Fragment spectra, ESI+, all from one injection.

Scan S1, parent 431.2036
[105.0704, 100.0] [C8H9+]
[395.1856, 39.9]
[325.1432, 33.9] [C18H22NaO4+]
[91.0549, 26.0] [C7H7+]
[263.1283, 18.1] [C15H19O4+]
[71.0500, 17.4] [C4H7O+]
[133.0652, 14.5] [C9H9O+]
[195.1382, 13.4] [C12H19O2+]
[193.0858, 10.3] [C11H13O3+]
[201.0548, 10.1] [C12H9O3+]
[307.1338, 9.6] [C20H19O3+]
[413.2000, 9.4]
[131.0495, 8.6] [C9H7O+]
[377.1743, 8.4]
[349.1795, 7.3]
[219.0656, 6.3] [C12H11O4+]
[175.0752, 5.4] [C11H11O2+]
[353.1754, 5.1] [C22H25O4+ loss of H7NaO3]
[123.0806, 5.1] [C8H11O+]
[221.1179, 4.6] [C13H17O3+]
[115.0029, 4.4] [C4H3O4+]
[193.1230, 4.4] [C12H17O2+]
Call: Tentative composition C22H32NaO7+. This ion alone may not settle the call. Confidence 0.54. It comes off at 2.1 min.

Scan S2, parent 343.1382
[221.1172, 100.0] [C13H17O3+]
[209.1173, 96.7] [C12H17O3+]
[179.0703, 48.9] [C10H11O3+]
[253.1434, 45.9]
[193.1225, 39.6] [C12H17O2+]
[177.1273, 36.5] [C12H17O+]
[105.0703, 27.3] [C8H9+]
[235.1326, 20.7]
[325.1274, 19.9]
[175.1117, 12.3] [C12H15O+]
[343.1403, 11.3] [C16H23O8+ precursor]
[191.1065, 11.2] [C12H15O2+]
[91.0549, 10.6] [C7H7+]
[203.1074, 9.1] [C13H15O2+]
[159.1174, 7.3] [C12H15+]
[71.0500, 7.3] [C4H7O+]
[151.0758, 7.0] [C9H11O2+]
[125.0963, 4.1] [C8H13O+]
[93.0704, 4.0] [C7H9+]
[147.1170, 4.0]
[157.1018, 3.8]
[163.1116, 3.7]
Call: C16H23O8+; most likely C16H22O8 as [M+H]+. No structure assigned. Confidence 0.86. It comes off at 2.1 min.

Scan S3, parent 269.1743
[153.0545, 100.0] [C8H9O3+]
[269.1743, 96.6] [C15H25O4+ precursor]
[195.1014, 32.1] [C11H15O3+ loss of C4H10O]
[251.1636, 8.9]
[69.0706, 8.6] [C5H9+]
[59.0500, 7.1] [C3H7O+]
[163.0750, 5.7]
[167.0702, 4.8] [C9H11O3+]
[131.0851, 3.8]
[177.0913, 2.8]
[191.1064, 2.6]
[95.0860, 2.4]
[159.0804, 2.2]
[149.0597, 2.1]
[135.0802, 2.0]
[137.0594, 2.0]
[105.0701, 1.9]
[209.1168, 1.9]
[173.1321, 1.8]
[57.0707, 1.8]
[123.0805, 1.8]
[121.1016, 1.6]
Call: Tentative composition C15H25O4+. Confidence 0.85. It comes off at 2.2 min.

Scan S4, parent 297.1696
[203.1433, 100.0] [C14H19O+ loss of C2H6O4]
[265.1435, 74.9] [C15H21O4+ loss of CH4O]
[247.1326, 74.0]
[187.1119, 63.7] [C13H15O+]
[219.1382, 37.2] [C14H19O2+ loss of C2H6O3]
[205.1221, 36.7] [C13H17O2+ loss of C3H8O3]
[177.1277, 25.7] [C12H17O+]
[105.0703, 24.6] [C8H9+]
[163.0758, 21.8] [C10H11O2+]
[159.1167, 20.8] [C12H15+]
[297.1695, 20.7] [C16H25O5+ precursor]
[139.0754, 19.5] [C8H11O2+]
[121.0651, 18.9] [C8H9O+]
[107.0857, 18.3] [C8H11+]
[93.0704, 17.8] [C7H9+]
[177.0912, 17.6] [C11H13O2+]
[131.0858, 17.2] [C10H11+]
[135.0806, 17.0] [C9H11O+]
[135.1166, 16.9] [C10H15+]
[173.1326, 16.7] [C13H17+]
[109.0652, 15.6] [C7H9O+]
[201.1280, 15.5] [C14H17O+ loss of C2H8O4]
Call: C16H25O5+; most likely C16H24O5 as [M+H]+. No structure assigned. Confidence 0.72. It comes off at 2.2 min.

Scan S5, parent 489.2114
[105.0702, 100.0] [C8H9+]
[393.1692, 76.8]
[453.1907, 34.1] [C26H29O7+ loss of 2 H2O]
[425.1953, 31.0]
[91.0547, 20.0] [C7H7+]
[323.1275, 18.4]
[261.1121, 13.4] [C15H17O4+]
[133.0650, 12.1] [C9H9O+]
[191.0695, 11.4]
[71.0498, 11.3] [C4H7O+]
[221.1179, 10.5] [C13H17O3+]
[471.2000, 7.0]
[243.1017, 6.7] [C15H15O3+]
[289.1063, 6.3]
[421.1640, 5.8]
[193.1228, 5.4] [C12H17O2+]
[411.1780, 5.2]
[219.0652, 5.0] [C12H11O4+]
[131.0492, 4.7] [C9H7O+]
[179.0694, 4.2]
[233.1152, 3.7]
[305.1166, 2.9]
Call: Tentative composition C26H33O9+. Confidence 0.81. It comes off at 2.2 min.

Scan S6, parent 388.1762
[105.0703, 100.0] [C8H9+]
[339.1225, 82.6]
[91.0548, 75.3] [C7H7+]
[165.0547, 74.7] [C9H9O3+]
[207.0652, 51.9] [C11H11O4+]
[371.1487, 37.5]
[239.0915, 26.2] [C12H15O5+]
[311.1283, 16.6] [C19H19O4+ loss of C2H7NO2]
[293.1169, 13.8]
[157.0648, 12.4] [C11H9O+]
[179.0699, 10.3]
[139.0754, 10.0] [C8H11O2+]
[119.0496, 9.2] [C8H7O+]
[133.0652, 9.2] [C9H9O+]
[247.1116, 8.6]
[189.0551, 7.9] [C11H9O3+]
[137.0596, 6.0] [C8H9O2+]
[229.1014, 5.7] [C18H13+]
[161.0597, 5.4] [C10H9O2+]
[147.0441, 4.8] [C9H7O2+]
[275.1066, 4.8] [C19H15O2+]
[251.1061, 4.5]
Call: Tentative composition C21H26NO6+. Confidence 0.54. It comes off at 2.2 min.

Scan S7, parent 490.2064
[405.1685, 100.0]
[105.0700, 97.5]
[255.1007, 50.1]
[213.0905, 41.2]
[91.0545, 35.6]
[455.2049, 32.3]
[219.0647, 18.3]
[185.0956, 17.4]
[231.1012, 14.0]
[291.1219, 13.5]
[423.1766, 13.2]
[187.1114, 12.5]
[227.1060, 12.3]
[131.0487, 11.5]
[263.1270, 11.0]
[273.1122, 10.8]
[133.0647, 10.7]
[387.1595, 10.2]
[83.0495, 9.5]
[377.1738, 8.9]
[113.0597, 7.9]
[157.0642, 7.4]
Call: Fragments with one fitting formula: 105.0700 C8H9+, 91.0545 C7H7+, 83.0495 C5H7O+. Commonly read as 91.0545 (benzyl or tropylium), though other structures fit. It comes off at 2.3 min.

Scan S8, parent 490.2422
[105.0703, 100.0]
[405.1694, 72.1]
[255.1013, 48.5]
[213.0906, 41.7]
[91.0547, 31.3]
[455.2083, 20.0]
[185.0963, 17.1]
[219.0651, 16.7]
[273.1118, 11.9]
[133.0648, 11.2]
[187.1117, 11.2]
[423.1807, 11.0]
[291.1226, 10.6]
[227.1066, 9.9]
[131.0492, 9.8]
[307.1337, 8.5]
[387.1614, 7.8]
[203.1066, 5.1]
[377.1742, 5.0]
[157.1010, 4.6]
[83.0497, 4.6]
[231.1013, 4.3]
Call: Precursor loses H2O + NH3 to 455.2083. Fragments with one fitting formula: 105.0703 C8H9+, 91.0547 C7H7+. Commonly read as 91.0547 (benzyl or tropylium), though other structures fit. It comes off at 2.3 min.

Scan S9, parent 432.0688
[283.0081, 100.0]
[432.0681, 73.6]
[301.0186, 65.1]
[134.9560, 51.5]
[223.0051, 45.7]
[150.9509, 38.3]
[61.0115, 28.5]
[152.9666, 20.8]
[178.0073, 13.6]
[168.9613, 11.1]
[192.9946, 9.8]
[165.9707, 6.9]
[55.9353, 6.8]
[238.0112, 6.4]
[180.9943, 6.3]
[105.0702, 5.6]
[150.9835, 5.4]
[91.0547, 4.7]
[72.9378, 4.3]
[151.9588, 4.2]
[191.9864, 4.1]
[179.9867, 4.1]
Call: Fragments with one fitting formula: 105.0702 C8H9+. Tentative formulas, best first: C19H18N3O5S2+ (score 0.22, explains 94%). It comes off at 2.3 min.

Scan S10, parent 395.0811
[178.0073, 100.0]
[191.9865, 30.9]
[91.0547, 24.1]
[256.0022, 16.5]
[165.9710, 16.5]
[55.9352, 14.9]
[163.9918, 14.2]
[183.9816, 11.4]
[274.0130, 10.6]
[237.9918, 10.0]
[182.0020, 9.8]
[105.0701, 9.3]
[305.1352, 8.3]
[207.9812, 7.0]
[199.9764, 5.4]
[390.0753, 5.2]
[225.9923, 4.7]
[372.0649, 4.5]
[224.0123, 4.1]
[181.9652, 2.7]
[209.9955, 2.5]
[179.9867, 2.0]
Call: Fragments with one fitting formula: 105.0701 C8H9+, 91.0547 C7H7+. Commonly read as 91.0547 (benzyl or tropylium), though other structures fit. It comes off at 2.3 min.

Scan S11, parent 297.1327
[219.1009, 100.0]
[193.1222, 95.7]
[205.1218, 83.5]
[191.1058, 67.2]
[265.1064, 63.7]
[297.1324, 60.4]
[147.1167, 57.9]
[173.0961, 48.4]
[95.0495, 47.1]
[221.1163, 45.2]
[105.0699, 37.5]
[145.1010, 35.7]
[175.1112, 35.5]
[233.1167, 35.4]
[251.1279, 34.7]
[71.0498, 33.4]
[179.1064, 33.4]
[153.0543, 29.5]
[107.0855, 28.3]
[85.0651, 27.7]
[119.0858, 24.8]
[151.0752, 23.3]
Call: Precursor loses CH2O2 to 251.1279, CH2O2 + H2O to 233.1167, C6H10O4 to 151.0752. Fragments with one fitting formula: 119.0858 C9H11+, 107.0855 C8H11+, 105.0699 C8H9+, 95.0495 C6H7O+, 85.0651 C5H9O+, 71.0498 C4H7O+. It comes off at 2.3 min.

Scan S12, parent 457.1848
[105.0702, 100.0] [C8H9+]
[131.0491, 59.8] [C9H7O+]
[421.1638, 54.6]
[439.1745, 51.4]
[91.0547, 31.3] [C7H7+]
[221.1170, 28.5]
[457.1860, 23.3] [C25H29O8+ precursor]
[323.1269, 17.4]
[289.1066, 17.3]
[219.1016, 14.8] [C13H15O3+]
[219.0657, 14.3] [C12H11O4+]
[393.1693, 13.7]
[247.0959, 12.8]
[339.1223, 12.1]
[203.1067, 12.1] [C13H15O2+]
[403.1532, 12.0]
[179.0701, 11.7] [C10H11O3+]
[133.0650, 11.1] [C9H9O+]
[351.1222, 9.8]
[181.0132, 9.5] [C8H5O5+]
[307.1174, 9.5]
[137.0598, 8.9] [C8H9O2+]
Call: C25H29O8+; most likely C25H28O8 as [M+H]+. No structure assigned. This scan alone may not settle the call. Confidence 0.74. It comes off at 2.3 min.

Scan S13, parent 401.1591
[135.0804, 100.0] [C9H11O+]
[337.1429, 73.4]
[365.1382, 50.8]
[105.0703, 40.5] [C8H9+]
[121.0651, 30.5] [C8H9O+]
[323.1267, 23.1]
[91.0547, 22.5] [C7H7+]
[383.1474, 21.2]
[107.0859, 17.8] [C8H11+]
[319.1324, 16.9]
[401.1575, 12.5] [C22H25O7+ precursor]
[205.0858, 12.4] [C12H13O3+]
[295.1314, 10.3]
[309.1481, 8.3]
[215.0701, 7.0]
[191.0700, 6.8]
[233.0806, 6.0]
[93.0703, 5.9] [C7H9+]
[131.0490, 5.4] [C9H7O+]
[347.1284, 5.3] [C22H19O4+ loss of 3 H2O]
[175.0754, 5.2] [C11H11O2+]
[187.0750, 5.2]
Call: C22H25O7+; most likely C22H24O7 as [M+H]+. No structure assigned. Confidence 0.80. It comes off at 2.3 min.

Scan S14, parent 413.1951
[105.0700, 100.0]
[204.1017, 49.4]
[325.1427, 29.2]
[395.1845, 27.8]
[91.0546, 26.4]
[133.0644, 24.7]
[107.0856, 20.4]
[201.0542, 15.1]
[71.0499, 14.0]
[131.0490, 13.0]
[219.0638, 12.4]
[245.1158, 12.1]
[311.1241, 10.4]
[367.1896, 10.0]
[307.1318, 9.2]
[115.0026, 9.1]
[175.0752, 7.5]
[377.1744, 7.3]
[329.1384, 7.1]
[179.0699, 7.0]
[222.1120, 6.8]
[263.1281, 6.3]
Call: Fragments with one fitting formula: 115.0026 C4H3O4+, 107.0856 C8H11+, 105.0700 C8H9+, 91.0546 C7H7+, 71.0499 C4H7O+. Commonly read as 91.0546 (benzyl or tropylium), though other structures fit. Tentative formulas, best first: C23H26N4NaO2+ (score 0.19, explains 88%). It comes off at 2.3 min.

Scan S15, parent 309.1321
[69.0706, 100.0] [C5H9+]
[85.0653, 61.6] [C5H9O+]
[169.0494, 40.6] [C8H9O4+]
[241.1064, 29.7]
[309.1311, 26.1] [C16H21O6+ precursor]
[107.0493, 19.6] [C7H7O+]
[223.0963, 18.7]
[79.0547, 17.0] [C6H7+]
[105.0704, 16.8] [C8H9+]
[153.0544, 16.6] [C8H9O3+]
[81.0704, 13.7] [C6H9+]
[95.0495, 13.6] [C6H7O+]
[109.0652, 13.4] [C7H9O+]
[135.0441, 13.0] [C8H7O2+]
[223.0605, 12.6] [C11H11O5+ loss of C5H10O]
[191.0698, 11.8]
[55.0550, 11.5] [C4H7+]
[121.1014, 11.0] [C9H13+]
[291.1962, 9.4]
[179.0700, 9.3] [C10H11O3+]
[93.0704, 9.3] [C7H9+]
[161.0594, 9.1] [C10H9O2+]
Call: Tentative composition C16H21O6+. Confidence 0.82. It comes off at 2.3 min.

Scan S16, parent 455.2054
[105.0701, 100.0] [C8H9+]
[91.0546, 68.6] [C7H7+]
[455.2069, 34.5] [C26H31O7+ precursor]
[343.1534, 23.8]
[131.0488, 22.5] [C9H7O+]
[323.1491, 22.3] [C17H23O6+]
[69.0705, 20.4] [C5H9+]
[359.1474, 18.8]
[423.1769, 18.7]
[367.1530, 17.8]
[437.2014, 15.6]
[71.0496, 15.1] [C4H7O+]
[309.1111, 13.9]
[273.1113, 11.6]
[325.1428, 11.6]
[233.0804, 11.6]
[179.0697, 11.2]
[95.0493, 10.8] [C6H7O+]
[353.1376, 10.2]
[151.0755, 9.8] [C9H11O2+]
[109.0648, 9.7] [C7H9O+]
[97.0648, 9.4] [C6H9O+]
Call: Tentative composition C26H31O7+. This scan alone may not settle the call. Confidence 0.70. It comes off at 2.3 min.

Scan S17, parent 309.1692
[69.0706, 100.0] [C5H9+]
[195.0650, 45.4] [C10H11O4+]
[169.0492, 38.6]
[241.1066, 30.3]
[241.0700, 20.3]
[223.0960, 17.5]
[81.0705, 17.2] [C6H9+]
[309.1686, 13.0] [C17H25O5+ precursor]
[191.0698, 11.0]
[291.1956, 7.6]
[109.0651, 7.1] [C7H9O+]
[85.0653, 5.8] [C5H9O+]
[79.0547, 5.8] [C6H7+]
[181.0499, 5.3] [C9H9O4+]
[273.1844, 5.2]
[105.0701, 5.1] [C8H9+]
[177.0543, 4.7]
[93.0703, 4.7] [C7H9+]
[95.0494, 4.7] [C6H7O+]
[91.0548, 4.6] [C7H7+]
[107.0857, 4.5] [C8H11+]
[67.0549, 4.2] [C5H7+]
Call: Tentative composition C17H25O5+. Confidence 0.57. It comes off at 2.3 min.

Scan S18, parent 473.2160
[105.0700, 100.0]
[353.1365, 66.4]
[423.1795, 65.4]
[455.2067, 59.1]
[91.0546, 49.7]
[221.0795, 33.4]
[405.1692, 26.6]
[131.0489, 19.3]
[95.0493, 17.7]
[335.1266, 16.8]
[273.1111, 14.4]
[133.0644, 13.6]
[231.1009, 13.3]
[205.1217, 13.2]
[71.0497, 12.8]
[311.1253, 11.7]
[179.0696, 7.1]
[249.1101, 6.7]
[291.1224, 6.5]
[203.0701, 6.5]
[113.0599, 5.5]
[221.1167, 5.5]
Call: Precursor loses H2O to 455.2067. Fragments with one fitting formula: 113.0599 C6H9O2+, 105.0700 C8H9+, 95.0493 C6H7O+, 91.0546 C7H7+, 71.0497 C4H7O+. Commonly read as 91.0546 (benzyl or tropylium), though other structures fit. It comes off at 2.3 min.

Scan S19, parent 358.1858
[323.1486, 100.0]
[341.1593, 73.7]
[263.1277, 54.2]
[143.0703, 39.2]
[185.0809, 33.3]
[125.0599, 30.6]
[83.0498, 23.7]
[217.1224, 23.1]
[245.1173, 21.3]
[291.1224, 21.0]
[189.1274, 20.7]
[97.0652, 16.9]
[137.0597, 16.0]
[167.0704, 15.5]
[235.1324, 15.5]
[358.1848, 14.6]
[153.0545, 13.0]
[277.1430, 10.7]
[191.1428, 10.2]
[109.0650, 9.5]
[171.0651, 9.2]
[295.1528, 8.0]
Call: Tentative composition C17H28NO7+. It comes off at 2.4 min.

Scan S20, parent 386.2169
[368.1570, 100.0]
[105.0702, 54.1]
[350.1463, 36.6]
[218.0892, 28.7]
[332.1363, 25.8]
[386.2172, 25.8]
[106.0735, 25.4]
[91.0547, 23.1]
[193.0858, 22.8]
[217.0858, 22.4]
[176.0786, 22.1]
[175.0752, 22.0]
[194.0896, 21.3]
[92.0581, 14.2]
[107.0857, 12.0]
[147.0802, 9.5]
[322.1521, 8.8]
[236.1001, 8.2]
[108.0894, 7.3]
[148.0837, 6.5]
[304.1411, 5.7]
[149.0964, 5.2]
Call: Fragments with one fitting formula: 149.0964 C10H13O+, 107.0857 C8H11+, 105.0702 C8H9+, 91.0547 C7H7+. Commonly read as 91.0547 (benzyl or tropylium), though other structures fit. It comes off at 2.4 min.

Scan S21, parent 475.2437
[440.2068, 100.0] [C25H30NO6+ loss of H2O + NH3]
[458.2170, 60.6]
[394.2005, 42.2] [C21H30O7+•]
[218.0808, 34.6]
[174.0910, 28.5]
[324.1595, 27.7] [C20H22NO3+]
[268.0966, 25.7]
[91.0546, 17.5] [C7H7+]
[310.1438, 14.8] [C19H20NO3+]
[105.0703, 14.0] [C8H9+]
[202.0861, 13.5] [C12H12NO2+]
[370.1636, 13.1]
[422.1989, 12.8] [C25H28NO5+ loss of 2 H2O + NH3]
[378.2071, 12.0] [C24H28NO3+ loss of CH7NO4]
[132.0809, 11.8] [C9H10N+]
[338.1385, 11.8] [C17H22O7+•]
[376.1905, 11.4] [C21H28O6+•]
[352.1576, 11.0]
[177.1277, 8.6] [C12H17O+]
[221.1168, 8.2]
[249.1118, 7.9]
[200.0703, 7.0]
Call: Tentative composition C25H35N2O7+. Confidence 0.81. It comes off at 2.4 min.

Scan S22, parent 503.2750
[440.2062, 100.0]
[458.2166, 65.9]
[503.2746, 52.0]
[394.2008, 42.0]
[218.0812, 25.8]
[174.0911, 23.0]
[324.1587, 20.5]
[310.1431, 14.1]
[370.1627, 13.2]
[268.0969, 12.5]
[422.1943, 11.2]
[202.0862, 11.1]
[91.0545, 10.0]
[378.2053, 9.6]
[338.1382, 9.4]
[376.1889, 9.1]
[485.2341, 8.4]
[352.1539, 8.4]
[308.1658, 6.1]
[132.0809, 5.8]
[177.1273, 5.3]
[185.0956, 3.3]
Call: Fragments with one fitting formula: 132.0809 C9H10N+, 91.0545 C7H7+. It comes off at 2.4 min.

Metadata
Species: Secamone ligustrifolia
Instrument: Q Exactive
Preparation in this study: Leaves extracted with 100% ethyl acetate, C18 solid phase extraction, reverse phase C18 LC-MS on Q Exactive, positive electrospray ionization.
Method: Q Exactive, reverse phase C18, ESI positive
Extract: ethyl acetate (100%)
Material: leaves
Data set: sdiv ecometabolomics toydataset
MassIVE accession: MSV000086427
